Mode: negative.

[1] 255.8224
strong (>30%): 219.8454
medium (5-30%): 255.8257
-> Reads as inorganic or metal-containing ion. Estimated probability 0.65. RT = 1.1 min CE 40.

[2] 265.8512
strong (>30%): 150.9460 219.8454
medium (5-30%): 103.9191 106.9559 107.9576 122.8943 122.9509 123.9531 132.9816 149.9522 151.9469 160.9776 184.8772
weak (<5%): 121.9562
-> Reads as inorganic or metal-containing ion. Estimated probability 0.80. The spectrum may be mixed. RT = 1.1 min CE 40.

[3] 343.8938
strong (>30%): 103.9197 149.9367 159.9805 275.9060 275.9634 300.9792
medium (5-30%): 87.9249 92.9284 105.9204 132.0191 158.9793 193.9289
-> Reads as inorganic or metal-containing ion. Estimated probability 0.65. RT = 1.1 min CE 40.

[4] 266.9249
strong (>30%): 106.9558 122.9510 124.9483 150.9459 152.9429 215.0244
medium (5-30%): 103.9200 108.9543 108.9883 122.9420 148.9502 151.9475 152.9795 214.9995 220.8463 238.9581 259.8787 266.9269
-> Reads as inorganic or metal-containing ion. Estimated probability 0.80. The spectrum may be mixed. RT = 1.1 min CE 40.

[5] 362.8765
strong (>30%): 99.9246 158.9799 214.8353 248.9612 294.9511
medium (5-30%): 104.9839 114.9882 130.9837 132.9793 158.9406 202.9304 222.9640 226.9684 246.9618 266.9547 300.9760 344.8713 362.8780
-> Reads as inorganic or metal-containing ion. Estimated probability 0.65. RT = 1.1 min CE 40.

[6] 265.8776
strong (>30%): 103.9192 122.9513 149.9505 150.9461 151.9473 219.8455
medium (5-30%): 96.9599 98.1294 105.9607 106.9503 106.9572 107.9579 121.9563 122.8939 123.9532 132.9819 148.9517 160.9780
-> Reads as inorganic or metal-containing ion. Estimated probability 0.80. The spectrum may be mixed. RT = 1.1 min CE 40.

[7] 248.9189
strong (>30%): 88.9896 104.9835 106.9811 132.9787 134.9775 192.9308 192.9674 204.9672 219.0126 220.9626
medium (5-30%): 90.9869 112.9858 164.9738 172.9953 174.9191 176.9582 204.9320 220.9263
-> Reads as inorganic or metal-containing ion. Estimated probability 0.80. The spectrum may be mixed. RT = 1.1 min CE 40.

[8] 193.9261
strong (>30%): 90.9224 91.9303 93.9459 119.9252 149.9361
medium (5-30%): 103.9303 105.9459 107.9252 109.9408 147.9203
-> Reads as inorganic or metal-containing ion. Estimated probability 0.80. RT = 1.1 min CE 40.

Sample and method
Source: Triticum aestivum
MS platform: Thermo Q Exactive HF-X Orbitrap
Material: grain
Extract: 80% methanol
Method: negative polarity, C18
Strain: Zhengmai 7698
Run details: sample source: wheat grains; chromatography: Reversed phase; Thermo Hypersil GOLD C18 (100 x 2.1mm, 1.9um)
Title: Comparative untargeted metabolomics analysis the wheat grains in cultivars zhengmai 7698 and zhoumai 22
